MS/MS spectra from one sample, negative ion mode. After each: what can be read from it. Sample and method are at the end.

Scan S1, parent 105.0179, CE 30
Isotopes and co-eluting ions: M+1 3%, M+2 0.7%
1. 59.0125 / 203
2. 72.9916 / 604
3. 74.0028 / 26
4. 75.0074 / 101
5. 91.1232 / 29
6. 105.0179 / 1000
Losses from the precursor: CH2O to 75.0074, CH4O to 72.9916, CH2O2 to 59.0125. No confident formula. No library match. Retention time: 2.4 min.

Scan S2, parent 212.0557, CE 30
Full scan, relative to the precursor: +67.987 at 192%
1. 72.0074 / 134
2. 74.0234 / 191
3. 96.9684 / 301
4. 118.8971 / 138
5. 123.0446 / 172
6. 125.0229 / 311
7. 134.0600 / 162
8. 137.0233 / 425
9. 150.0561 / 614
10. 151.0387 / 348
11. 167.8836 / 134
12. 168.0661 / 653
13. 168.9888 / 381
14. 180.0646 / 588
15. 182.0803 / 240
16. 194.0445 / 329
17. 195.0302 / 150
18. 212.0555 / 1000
Likely formula C9H11NO5 ([M-H]-, ion C9H10NO5-). Retention time: 2.1 min.

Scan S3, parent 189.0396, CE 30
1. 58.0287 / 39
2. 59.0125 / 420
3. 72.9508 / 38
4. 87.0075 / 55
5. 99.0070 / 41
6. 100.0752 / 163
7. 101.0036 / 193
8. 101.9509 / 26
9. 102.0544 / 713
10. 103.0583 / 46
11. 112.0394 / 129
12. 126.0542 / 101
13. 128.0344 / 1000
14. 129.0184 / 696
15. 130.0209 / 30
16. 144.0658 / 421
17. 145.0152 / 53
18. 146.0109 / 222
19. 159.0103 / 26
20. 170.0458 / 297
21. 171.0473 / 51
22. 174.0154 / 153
Tentative composition C7H9O6-. Some main peaks are unassigned, so the spectrum may be mixed. Retention time: 2.2 min.

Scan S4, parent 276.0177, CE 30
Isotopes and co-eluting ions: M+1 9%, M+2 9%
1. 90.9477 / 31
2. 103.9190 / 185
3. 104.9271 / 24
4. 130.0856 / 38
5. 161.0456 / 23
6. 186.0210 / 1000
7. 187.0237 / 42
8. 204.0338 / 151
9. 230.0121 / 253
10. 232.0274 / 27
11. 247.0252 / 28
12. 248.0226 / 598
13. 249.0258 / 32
Tentative composition C9H10NO7S-. Estimated probability 0.67. Retention time: 2.5 min.
Peak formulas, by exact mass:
186.0210 = C7H8NO3S- loss of C2H2O4
230.0121 = C8H8NO5S- loss of CH2O2
248.0226 = C8H10NO6S- loss of CO

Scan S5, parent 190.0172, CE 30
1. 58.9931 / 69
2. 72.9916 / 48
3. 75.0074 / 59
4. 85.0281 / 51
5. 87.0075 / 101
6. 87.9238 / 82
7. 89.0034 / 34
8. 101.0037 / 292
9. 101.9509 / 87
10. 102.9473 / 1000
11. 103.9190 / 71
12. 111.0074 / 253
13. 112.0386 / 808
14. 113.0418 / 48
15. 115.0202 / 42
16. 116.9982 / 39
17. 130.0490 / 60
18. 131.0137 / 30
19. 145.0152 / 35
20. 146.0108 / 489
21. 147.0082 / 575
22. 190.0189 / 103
No confident formula. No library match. Retention time: 2.4 min.

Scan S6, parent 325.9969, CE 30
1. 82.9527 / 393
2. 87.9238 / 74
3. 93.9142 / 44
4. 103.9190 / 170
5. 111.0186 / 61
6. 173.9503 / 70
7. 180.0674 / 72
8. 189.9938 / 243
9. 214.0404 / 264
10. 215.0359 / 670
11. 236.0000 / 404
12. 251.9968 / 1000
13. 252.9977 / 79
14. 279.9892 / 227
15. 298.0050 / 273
Losses from the precursor: CH2O2 to 279.9892. No confident formula. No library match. Retention time: 2.1 min.

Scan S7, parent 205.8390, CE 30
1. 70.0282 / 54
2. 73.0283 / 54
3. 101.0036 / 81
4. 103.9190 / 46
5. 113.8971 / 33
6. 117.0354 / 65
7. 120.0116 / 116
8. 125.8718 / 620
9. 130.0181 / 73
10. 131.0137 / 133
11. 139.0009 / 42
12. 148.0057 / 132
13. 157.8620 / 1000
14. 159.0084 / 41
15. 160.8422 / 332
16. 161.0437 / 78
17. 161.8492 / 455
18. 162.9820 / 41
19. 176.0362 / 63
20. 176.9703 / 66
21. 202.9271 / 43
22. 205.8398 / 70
Losses from the precursor: HPO3 to 125.8718. No confident formula. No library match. Retention time: 2.2 min.

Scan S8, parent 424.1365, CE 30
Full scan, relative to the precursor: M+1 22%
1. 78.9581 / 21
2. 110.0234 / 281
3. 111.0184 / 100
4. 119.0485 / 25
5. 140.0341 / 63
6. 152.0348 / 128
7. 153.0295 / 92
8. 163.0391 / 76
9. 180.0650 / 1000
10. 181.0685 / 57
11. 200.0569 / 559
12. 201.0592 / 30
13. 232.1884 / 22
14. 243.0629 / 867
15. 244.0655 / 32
Ranked ion formulas (unconfirmed): C18H22N3O9- 0.89. The first would be C18H23N3O9 as [M-H]-. Under C18H22N3O9-: fragments: 180.0650 C9H10NO3-, 163.0391 C9H7O3-, 153.0295 C6H5N2O3-, 152.0348 C7H6NO3-, 140.0341 C6H6NO3-, 111.0184 C4H3N2O2-, 110.0234 C5H4NO2-. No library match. Retention time: 2.1 min.

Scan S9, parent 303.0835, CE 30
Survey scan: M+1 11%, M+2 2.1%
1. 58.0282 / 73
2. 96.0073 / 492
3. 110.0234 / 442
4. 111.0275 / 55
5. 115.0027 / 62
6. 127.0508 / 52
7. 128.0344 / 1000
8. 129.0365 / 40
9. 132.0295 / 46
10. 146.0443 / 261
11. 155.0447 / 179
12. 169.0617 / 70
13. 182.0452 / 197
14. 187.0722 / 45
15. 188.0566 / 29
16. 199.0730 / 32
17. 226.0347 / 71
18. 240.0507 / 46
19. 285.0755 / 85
Likely spaglumic acid, CC(=O)NC(CC(=O)O)C(=O)NC(CCC(=O)O)C(=O)O or a close isomer (C11H16N2O8, [M-H]-). Class: Carboxylic acids and derivatives. Estimated probability 0.72. Retention time: 2.2 min.
Peak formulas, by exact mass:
110.0234 = C5H4NO2- loss of C6H11NO6
115.0027 = C4H3O4- loss of C7H12N2O4
127.0508 = C5H7N2O2- loss of C6H8O6
128.0344 = C5H6NO3- loss of C6H9NO5
132.0295 = C4H6NO4- loss of C7H9NO4
146.0443 = C5H8NO4- loss of C6H7NO4
155.0447 = C6H7N2O3- loss of C5H8O5
182.0452 = C8H8NO4- loss of C3H7NO4
226.0347 = C9H8NO6- loss of C2H7NO2
240.0507 = C10H10NO6- loss of CH5NO2
Chance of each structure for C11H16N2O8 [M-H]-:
spaglumic acid, CC(=O)NC(CC(=O)O)C(=O)NC(CCC(=O)O)C(=O)O 72%
CC(=O)NC(CC(=O)NC(CCC(=O)O)C(=O)O)C(=O)O 15%
not listed 13%

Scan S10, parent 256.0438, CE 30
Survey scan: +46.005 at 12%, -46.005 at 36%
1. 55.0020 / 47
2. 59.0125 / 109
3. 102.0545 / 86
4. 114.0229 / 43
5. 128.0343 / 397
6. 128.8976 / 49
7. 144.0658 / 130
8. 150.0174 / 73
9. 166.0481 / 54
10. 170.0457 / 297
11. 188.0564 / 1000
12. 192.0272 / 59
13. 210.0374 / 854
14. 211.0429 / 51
Composition C8H11NNaO7-; not identified further. Class: Carboxylic acids and derivatives. Another ion of the same compound would help confirm this. Estimated probability 0.98. Retention time: 2.0 min.
Peak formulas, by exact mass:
59.0125 = C2H3O2- loss of C6H8NNaO5
102.0545 = C4H8NO2- loss of C4H3NaO5
128.0343 = C5H6NO3- loss of C3H5NaO4
144.0658 = C6H10NO3- loss of C2HNaO4
166.0481 = C6H9NNaO3- loss of C2H2O4
192.0272 = C7H7NNaO4- loss of CH2O2 + H2O
210.0374 = C7H9NNaO5- loss of CH2O2

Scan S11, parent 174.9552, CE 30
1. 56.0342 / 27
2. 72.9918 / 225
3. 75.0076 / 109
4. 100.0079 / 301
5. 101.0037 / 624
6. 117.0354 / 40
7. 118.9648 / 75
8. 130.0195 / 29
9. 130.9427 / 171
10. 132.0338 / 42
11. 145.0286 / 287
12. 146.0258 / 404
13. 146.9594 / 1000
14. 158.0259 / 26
Losses from the precursor: CO to 146.9594. No confident formula. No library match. Retention time: 2.4 min.

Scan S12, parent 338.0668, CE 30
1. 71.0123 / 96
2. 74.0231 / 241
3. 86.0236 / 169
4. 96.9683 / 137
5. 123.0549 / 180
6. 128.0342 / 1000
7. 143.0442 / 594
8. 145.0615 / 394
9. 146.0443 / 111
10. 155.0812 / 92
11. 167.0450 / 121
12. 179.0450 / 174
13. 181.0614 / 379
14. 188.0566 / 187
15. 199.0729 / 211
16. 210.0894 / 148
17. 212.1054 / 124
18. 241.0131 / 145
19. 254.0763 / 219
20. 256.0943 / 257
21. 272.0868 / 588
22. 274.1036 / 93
Tentatively NC(CCC(=O)NC(CS(=O)O)C(=O)NCC(=O)O)C(=O)O or a related isomer (C10H17N3O8S, [M-H]-). Class: Carboxylic acids and derivatives. Estimated probability 0.69. Retention time: 2.0 min.
Peak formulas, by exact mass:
86.0236 = C3H4NO2-
123.0549 = C6H7N2O-
128.0342 = C5H6NO3-
143.0442 = C5H7N2O3- loss of C5H9NO5S
145.0615 = C5H9N2O3- loss of C5H7NO5S
146.0443 = C5H8NO4- loss of C5H8N2O4S
155.0812 = C7H11N2O2- loss of C3H5NO6S
167.0450 = C7H7N2O3- loss of C3H9NO5S
179.0450 = C8H7N2O3- loss of C2H9NO5S
181.0614 = C8H9N2O3- loss of C2H7NO5S
241.0131 = C5H9N2O7S- loss of C5H7NO
254.0763 = C10H12N3O5- loss of H4O3S
272.0868 = C10H14N3O6- loss of H2O2S
274.1036 = C10H16N3O6- loss of O2S
Chance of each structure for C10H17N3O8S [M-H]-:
NC(CCC(=O)NC(CS(=O)O)C(=O)NCC(=O)O)C(=O)O 69%
not listed 31%

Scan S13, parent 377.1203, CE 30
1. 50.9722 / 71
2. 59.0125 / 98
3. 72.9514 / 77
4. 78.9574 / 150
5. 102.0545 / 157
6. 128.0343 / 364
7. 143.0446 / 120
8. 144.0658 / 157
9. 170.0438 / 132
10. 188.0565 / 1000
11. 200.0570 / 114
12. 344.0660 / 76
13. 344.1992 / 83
Composition C14H21N2O10-; not identified further. Retention time: 2.1 min.

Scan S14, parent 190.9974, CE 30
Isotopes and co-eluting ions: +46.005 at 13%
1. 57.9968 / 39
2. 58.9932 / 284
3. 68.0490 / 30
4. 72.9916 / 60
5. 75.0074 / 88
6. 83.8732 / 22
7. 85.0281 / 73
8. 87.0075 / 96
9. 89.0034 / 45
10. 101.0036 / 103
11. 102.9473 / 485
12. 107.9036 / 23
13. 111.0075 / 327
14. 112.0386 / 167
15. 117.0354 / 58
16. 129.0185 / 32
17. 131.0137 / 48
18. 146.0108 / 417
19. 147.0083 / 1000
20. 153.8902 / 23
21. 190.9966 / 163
Tentative composition C9H3O5-. This scan alone may not settle the call. Retention time: 2.5 min.

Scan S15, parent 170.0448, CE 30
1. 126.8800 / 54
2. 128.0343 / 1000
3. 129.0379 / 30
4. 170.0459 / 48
Likely formula C7H9NO4 ([M-H]-, ion C7H8NO4-). Estimated probability 0.71. Retention time: 2.1 min.
Peak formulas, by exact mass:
128.0343 = C5H6NO3- loss of C2H2O
170.0459 = C7H8NO4- (precursor)

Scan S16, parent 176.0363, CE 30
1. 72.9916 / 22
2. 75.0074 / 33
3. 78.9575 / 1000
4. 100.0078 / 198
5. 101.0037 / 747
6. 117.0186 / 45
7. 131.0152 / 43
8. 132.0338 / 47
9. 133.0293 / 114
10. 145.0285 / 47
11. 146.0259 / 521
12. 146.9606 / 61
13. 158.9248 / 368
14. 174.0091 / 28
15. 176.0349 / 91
Losses from the precursor: HNCO to 133.0293, C2H5NO2 to 101.0037. No confident formula. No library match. Retention time: 2.2 min.

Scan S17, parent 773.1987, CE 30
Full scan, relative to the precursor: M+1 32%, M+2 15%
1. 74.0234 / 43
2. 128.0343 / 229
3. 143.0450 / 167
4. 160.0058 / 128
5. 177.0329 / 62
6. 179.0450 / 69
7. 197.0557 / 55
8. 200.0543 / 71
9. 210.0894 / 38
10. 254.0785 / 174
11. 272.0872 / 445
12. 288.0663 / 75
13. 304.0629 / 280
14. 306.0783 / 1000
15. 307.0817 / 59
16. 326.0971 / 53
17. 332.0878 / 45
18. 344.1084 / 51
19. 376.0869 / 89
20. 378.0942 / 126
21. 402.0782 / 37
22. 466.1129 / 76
No confident formula. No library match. Retention time: 2.3 min.

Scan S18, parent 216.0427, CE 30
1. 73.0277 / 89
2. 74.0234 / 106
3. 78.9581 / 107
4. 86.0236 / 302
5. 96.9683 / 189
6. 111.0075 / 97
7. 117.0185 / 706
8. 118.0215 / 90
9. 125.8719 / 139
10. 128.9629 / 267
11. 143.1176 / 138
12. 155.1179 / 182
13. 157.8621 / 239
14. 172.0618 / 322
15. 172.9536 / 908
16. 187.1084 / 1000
Composition C9H11ClNO3-; not identified further. Another ion of the same compound would help confirm this. Some main peaks are unassigned, so the spectrum may be mixed. Retention time: 2.2 min.

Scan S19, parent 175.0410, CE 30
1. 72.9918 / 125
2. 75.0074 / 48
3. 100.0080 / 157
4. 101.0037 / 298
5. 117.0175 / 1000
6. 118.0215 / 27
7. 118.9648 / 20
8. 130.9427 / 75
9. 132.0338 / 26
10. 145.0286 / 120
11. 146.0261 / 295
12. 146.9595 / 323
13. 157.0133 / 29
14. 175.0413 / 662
Losses from the precursor: CH2O to 145.0286, C2H5NO2 to 100.0080. No confident formula. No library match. Retention time: 2.2 min.

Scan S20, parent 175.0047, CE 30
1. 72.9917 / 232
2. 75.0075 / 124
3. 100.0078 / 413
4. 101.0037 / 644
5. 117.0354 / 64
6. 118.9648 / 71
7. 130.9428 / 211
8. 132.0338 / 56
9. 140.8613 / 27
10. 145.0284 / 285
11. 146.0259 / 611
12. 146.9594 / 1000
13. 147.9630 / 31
Losses from the precursor: C2H2O3 to 101.0037. No confident formula. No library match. Retention time: 2.4 min.

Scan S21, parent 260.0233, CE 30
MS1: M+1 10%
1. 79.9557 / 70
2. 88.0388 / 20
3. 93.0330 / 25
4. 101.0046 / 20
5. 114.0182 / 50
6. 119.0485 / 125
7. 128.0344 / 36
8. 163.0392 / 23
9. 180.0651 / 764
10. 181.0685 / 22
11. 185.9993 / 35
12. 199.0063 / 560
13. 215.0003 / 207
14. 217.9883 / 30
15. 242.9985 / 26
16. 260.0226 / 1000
Likely tyrosine O-sulfate, NC(Cc1ccc(OS(=O)(=O)O)cc1)C(=O)O (C9H11NO6S, [M-H]-). Estimated probability 0.77. Retention time: 2.1 min.
Peak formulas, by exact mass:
114.0182 = C4H4NO3- loss of C5H6O3S
119.0485 = C8H7O- loss of CH3NO5S
128.0344 = C5H6NO3- loss of C4H4O3S
180.0651 = C9H10NO3- loss of SO3
199.0063 = C8H7O4S- loss of CH3NO2
215.0003 = C8H7O5S- loss of CH3NO
260.0226 = C9H10NO6S- (precursor)
Chance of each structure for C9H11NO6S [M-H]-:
tyrosine O-sulfate, NC(Cc1ccc(OS(=O)(=O)O)cc1)C(=O)O 77%
not listed 23%

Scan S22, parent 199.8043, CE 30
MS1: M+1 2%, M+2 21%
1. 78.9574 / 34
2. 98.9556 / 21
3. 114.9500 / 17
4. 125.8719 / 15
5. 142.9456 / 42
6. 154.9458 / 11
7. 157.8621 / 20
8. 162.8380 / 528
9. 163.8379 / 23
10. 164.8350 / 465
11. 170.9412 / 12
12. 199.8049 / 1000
Likely inorganic or metal-containing ion. Estimated probability 0.80. Retention time: 2.2 min.

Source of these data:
Source: Homo sapiens
Instrument: Agilent 6545 QTOF
This injection: strain: MDA-MB-231; genotype: KDM2B knockdown (shKDM2B); material: breast cancer cells; extract: 80% methanol; chromatography: Reversed phase; Agilent InfityLab Poroshell 120 SB-C18 (100 x 2.1mm, 2.7um)
Title: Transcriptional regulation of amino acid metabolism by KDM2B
